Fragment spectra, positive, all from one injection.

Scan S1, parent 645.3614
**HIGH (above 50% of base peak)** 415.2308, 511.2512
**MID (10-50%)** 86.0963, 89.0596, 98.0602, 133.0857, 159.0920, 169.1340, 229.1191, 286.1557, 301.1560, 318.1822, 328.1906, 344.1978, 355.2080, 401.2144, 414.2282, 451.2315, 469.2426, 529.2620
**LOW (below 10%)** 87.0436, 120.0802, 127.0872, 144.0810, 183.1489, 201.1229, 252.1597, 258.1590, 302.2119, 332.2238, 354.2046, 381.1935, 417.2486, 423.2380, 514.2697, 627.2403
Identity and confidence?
Best ion formula, uncertain: C32H49N6O8+. It comes off at 341 s.
Fragment ions: 86.0963 = C5H12N+ | 87.0436 = C4H7O2+ | 98.0602 = C5H8NO+ | 120.0802 = C8H10N+ | 127.0872 = C6H11N2O+ | 144.0810 = C10H10N+ | 159.0920 = C10H11N2+ | 169.1340 = C9H17N2O+ | 183.1489 = C10H19N2O+ | 201.1229 = C9H17N2O3+ | 252.1597 = C14H22NO3+ | 286.1557 = C16H20N3O2+ | 302.2119 = C19H28NO2+ | 318.1822 = C17H24N3O3+ | 328.1906 = C20H26NO3+ | 344.1978 = C19H26N3O3+ | 401.2144 = C16H29N6O6+ | 414.2282 = C24H32NO5+ | 415.2308 = C17H31N6O6+ | 469.2426 = C22H35N3O8+• | 511.2512 = C22H35N6O8+ | 514.2697 = C31H36N3O4+

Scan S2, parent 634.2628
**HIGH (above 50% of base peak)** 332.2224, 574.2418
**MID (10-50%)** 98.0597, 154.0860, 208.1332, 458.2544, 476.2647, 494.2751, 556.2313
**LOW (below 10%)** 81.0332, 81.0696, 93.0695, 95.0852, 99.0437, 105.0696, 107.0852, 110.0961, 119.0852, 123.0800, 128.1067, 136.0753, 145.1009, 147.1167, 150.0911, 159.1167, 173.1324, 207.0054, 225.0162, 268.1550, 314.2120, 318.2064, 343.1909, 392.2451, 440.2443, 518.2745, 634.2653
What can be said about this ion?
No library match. No formula scored well. Neutral losses: C2H4O2 to 574.2418. Fragments with one fitting formula: 159.1167 C12H15+, 154.0860 C8H12NO2+, 150.0911 C9H12NO+, 98.0597 C5H8NO+, 81.0332 C5H5O+. It comes off at 341 s.

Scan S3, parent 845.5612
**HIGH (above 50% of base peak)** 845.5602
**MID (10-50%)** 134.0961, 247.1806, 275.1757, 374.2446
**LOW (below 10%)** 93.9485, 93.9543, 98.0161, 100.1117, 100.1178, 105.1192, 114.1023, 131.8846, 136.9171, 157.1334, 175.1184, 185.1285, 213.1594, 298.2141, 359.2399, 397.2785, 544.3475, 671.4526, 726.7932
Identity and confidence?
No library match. No formula scored well. Fragments with one fitting formula: 157.1334 C8H17N2O+, 134.0961 C9H12N+, 114.1023 C5H12N3+, 100.1117 C6H14N+. It comes off at 342 s.

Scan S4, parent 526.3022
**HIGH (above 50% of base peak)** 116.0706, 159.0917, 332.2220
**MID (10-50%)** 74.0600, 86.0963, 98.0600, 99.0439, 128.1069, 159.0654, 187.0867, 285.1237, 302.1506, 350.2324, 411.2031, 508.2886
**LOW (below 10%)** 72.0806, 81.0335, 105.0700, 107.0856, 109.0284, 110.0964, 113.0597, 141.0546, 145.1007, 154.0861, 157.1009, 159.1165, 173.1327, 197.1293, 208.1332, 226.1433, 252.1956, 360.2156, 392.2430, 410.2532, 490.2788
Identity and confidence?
Ion C27H44NO9+, likely [M+H]+ of C27H43NO9; structure open. It comes off at 342 s.
Fragment ions: 72.0806 = C4H10N+ | 74.0600 = C3H8NO+ | 81.0335 = C5H5O+ | 86.0963 = C5H12N+ | 98.0600 = C5H8NO+ | 99.0439 = C5H7O2+ | 105.0700 = C8H9+ | 107.0856 = C8H11+ | 109.0284 = C6H5O2+ | 110.0964 = C7H12N+ | 113.0597 = C6H9O2+ | 116.0706 = C5H10NO2+ | 128.1069 = C7H14NO+ | 141.0546 = C7H9O3+ | 145.1007 = C11H13+ | 154.0861 = C8H12NO2+ | 157.1009 = C12H13+ | 159.0654 = C7H11O4+ | 159.1165 = C12H15+ | 173.1327 = C13H17+ | 208.1332 = C12H18NO2+ | 226.1433 = C12H20NO3+ | 252.1956 = C15H26NO2+ | 302.1506 = C18H22O4+• | 332.2220 = C20H30NO3+ | 350.2324 = C20H32NO4+ | 392.2430 = C22H34NO5+ | 410.2532 = C22H36NO6+ | 411.2031 = C21H31O8+ | 490.2788 = C27H40NO7+ loss of 2 H2O

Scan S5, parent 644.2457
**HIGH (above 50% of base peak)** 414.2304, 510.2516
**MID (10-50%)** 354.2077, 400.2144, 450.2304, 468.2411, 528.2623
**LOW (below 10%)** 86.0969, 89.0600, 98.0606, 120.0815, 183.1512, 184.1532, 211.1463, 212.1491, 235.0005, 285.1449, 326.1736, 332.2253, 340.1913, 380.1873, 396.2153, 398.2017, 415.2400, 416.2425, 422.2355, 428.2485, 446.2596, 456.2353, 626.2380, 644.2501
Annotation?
Best ion formula, uncertain: C27H44NNaO13P+. Another ion of the same compound would help confirm this. It comes off at 342 s.

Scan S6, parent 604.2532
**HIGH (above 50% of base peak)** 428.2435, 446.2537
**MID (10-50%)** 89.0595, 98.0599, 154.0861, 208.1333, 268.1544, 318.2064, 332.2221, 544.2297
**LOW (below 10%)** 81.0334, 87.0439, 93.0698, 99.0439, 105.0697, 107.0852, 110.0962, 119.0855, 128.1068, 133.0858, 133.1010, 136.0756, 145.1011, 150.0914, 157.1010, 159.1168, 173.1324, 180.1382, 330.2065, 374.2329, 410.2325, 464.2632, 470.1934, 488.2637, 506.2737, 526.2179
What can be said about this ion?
Best ion formula, uncertain: C27H43NO12P+. It comes off at 343 s.
Fragment ions: 89.0595 = C4H9O2+ | 98.0599 = C5H8NO+ | 99.0439 = C5H7O2+ | 110.0962 = C7H12N+ | 128.1068 = C7H14NO+ | 154.0861 = C8H12NO2+ | 208.1333 = C12H18NO2+ | 268.1544 = C14H22NO4+ | 318.2064 = C19H28NO3+ | 332.2221 = C20H30NO3+ | 374.2329 = C22H32NO4+ | 410.2325 = C25H32NO4+ | 428.2435 = C25H34NO5+ | 446.2537 = C25H36NO6+ | 464.2632 = C25H38NO7+ | 470.1934 = C22H33NO8P+ | 544.2297 = C25H39NO10P+ loss of C2H4O2

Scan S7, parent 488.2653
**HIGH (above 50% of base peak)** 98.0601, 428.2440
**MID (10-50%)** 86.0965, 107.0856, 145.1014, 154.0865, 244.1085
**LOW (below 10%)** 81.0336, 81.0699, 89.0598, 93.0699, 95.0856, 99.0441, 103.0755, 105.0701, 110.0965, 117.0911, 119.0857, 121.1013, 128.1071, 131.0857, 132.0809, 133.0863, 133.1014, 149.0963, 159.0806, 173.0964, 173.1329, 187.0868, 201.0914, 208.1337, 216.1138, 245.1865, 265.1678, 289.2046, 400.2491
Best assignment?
Ion C27H38NO7+, likely [M+H]+ of C27H37NO7; structure open. It comes off at 343 s.
Fragment ions: 81.0336 = C5H5O+ | 81.0699 = C6H9+ | 86.0965 = C5H12N+ | 93.0699 = C7H9+ | 95.0856 = C7H11+ | 98.0601 = C5H8NO+ | 99.0441 = C5H7O2+ | 103.0755 = C5H11O2+ | 105.0701 = C8H9+ | 107.0856 = C8H11+ | 110.0965 = C7H12N+ | 117.0911 = C6H13O2+ | 119.0857 = C9H11+ | 121.1013 = C9H13+ | 128.1071 = C7H14NO+ | 131.0857 = C10H11+ | 132.0809 = C9H10N+ | 145.1014 = C11H13+ | 149.0963 = C10H13O+ | 154.0865 = C8H12NO2+ | 159.0806 = C11H11O+ | 173.0964 = C12H13O+ | 173.1329 = C13H17+ | 201.0914 = C13H13O2+ | 208.1337 = C12H18NO2+ | 400.2491 = C24H34NO4+ loss of C3H4O3 | 428.2440 = C25H34NO5+ loss of C2H4O2

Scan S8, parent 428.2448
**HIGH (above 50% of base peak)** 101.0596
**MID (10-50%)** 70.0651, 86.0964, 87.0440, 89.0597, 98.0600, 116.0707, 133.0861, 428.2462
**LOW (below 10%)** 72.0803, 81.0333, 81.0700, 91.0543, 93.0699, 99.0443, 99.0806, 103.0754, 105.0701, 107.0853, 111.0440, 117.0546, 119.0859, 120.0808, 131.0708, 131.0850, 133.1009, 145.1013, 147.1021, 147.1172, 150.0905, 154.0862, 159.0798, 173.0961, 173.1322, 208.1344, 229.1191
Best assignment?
Best ion formula, uncertain: C25H34NO5+. It comes off at 343 s.
Fragment ions: 70.0651 = C4H8N+ | 72.0803 = C4H10N+ | 86.0964 = C5H12N+ | 87.0440 = C4H7O2+ | 93.0699 = C7H9+ | 98.0600 = C5H8NO+ | 101.0596 = C5H9O2+ | 116.0707 = C5H10NO2+ | 117.0546 = C5H9O3+ | 154.0862 = C8H12NO2+ | 428.2462 = C25H34NO5+ precursor

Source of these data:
Sample origin: Burkholderia
Instrument: Orbitrap ID-X
Study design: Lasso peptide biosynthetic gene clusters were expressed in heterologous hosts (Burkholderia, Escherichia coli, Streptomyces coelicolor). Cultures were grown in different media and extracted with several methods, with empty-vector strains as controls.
Method: Orbitrap ID-X LC-MS/MS
Extract: XAD resin
Genotype: empty vector control
Title: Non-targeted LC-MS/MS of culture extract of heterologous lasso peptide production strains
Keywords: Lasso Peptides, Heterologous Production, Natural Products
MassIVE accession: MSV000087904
